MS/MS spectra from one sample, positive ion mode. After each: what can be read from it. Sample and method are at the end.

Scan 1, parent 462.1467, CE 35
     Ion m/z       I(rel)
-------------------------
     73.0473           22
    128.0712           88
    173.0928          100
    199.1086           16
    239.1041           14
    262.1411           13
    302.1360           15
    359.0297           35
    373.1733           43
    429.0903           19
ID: Reads as siloxane background ion. The spectrum may be mixed. Elutes at 6.4 min.

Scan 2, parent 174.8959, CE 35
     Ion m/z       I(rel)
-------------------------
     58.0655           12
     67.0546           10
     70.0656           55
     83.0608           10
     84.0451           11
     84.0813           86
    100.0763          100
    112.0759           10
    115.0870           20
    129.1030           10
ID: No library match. Formula: undetermined. The spectrum may be mixed. Elutes at 6.4 min.

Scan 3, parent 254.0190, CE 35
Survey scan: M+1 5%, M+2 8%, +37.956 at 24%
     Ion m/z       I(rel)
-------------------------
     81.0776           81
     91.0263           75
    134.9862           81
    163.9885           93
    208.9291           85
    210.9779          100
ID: [M+K]+ of C5H14NO6P, probably glycerol-3-phosphoethanolamine, NCCOP(=O)(O)OCC(O)CO. Likely class: Glycerophospholipids. This ion alone may not settle the call. Elutes at 6.4 min.

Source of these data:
Sample origin: Vibrio cholerae
Mass spectrometer: Thermo Fusion Orbitrap
Study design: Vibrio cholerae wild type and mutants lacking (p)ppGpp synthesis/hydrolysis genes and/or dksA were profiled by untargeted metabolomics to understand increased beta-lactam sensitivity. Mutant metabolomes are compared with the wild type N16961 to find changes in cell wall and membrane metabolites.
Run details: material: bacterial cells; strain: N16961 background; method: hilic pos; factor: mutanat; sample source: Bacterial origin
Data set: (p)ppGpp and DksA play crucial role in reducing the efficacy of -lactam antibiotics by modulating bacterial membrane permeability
